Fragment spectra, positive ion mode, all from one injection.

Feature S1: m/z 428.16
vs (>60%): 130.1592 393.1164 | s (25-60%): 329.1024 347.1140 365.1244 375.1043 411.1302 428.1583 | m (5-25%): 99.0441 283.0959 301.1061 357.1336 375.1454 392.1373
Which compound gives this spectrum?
Fragments with one fitting formula: 130.1592 C8H20N+, 99.0441 C5H7O2+. RT = 3.1 min

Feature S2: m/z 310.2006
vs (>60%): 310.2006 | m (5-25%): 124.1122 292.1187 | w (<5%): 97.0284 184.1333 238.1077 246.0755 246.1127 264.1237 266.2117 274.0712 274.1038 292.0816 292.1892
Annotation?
Fragments with one fitting formula: 124.1122 C8H14N+, 97.0284 C5H5O2+. RT = 3.0 min

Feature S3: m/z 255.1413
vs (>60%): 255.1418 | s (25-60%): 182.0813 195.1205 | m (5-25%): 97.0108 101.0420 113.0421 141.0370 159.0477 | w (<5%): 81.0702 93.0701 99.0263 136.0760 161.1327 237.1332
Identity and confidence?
Fragments with one fitting formula: 161.1327 C12H17+, 93.0701 C7H9+, 81.0702 C6H9+. RT = 3.0 min

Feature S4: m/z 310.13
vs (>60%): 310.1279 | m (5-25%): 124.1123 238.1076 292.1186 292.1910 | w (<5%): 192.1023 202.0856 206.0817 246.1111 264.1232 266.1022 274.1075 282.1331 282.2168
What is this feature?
Probably not a sample metabolite as such: calcium adduct ion, CaC12H25NO4Na+. Confidence 0.60. RT = 3.1 min

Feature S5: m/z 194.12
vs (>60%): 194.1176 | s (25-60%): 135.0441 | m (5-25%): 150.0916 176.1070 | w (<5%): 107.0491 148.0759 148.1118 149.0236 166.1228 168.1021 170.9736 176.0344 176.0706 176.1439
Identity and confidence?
Unknown. RT = 3.1 min

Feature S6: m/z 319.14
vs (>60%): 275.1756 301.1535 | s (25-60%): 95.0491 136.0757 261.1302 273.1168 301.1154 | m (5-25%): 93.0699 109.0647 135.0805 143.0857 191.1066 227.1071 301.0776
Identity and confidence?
Fragments with one fitting formula: 143.0857 C11H11+, 136.0757 C8H10NO+, 135.0805 C9H11O+, 109.0647 C7H9O+, 95.0491 C6H7O+, 93.0699 C7H9+. RT = 3.2 min

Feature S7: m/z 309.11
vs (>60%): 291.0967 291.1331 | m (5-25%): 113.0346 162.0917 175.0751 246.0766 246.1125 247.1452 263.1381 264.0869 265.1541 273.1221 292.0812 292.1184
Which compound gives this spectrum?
Fragments with one fitting formula: 113.0346 C4H5N2O2+. RT = 3.2 min

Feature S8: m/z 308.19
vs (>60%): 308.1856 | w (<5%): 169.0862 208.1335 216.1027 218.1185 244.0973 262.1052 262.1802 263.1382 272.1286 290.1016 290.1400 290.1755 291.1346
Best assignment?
No confident match or formula. RT = 3.2 min

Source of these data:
Source given for the study: environmental samples
Mass spectrometer: Q Exactive
Preparation in this study: Seawater dissolved organic matter extracted by solid phase extraction on PPL cartridges; analysed by LC-MS/MS on a Q Exactive.
Sample: extract: PPL solid phase extraction; material: coral reef seawater dissolved organic matter; setting: coral reef
Title: Coral Reef DOM - HRAMP
Accession: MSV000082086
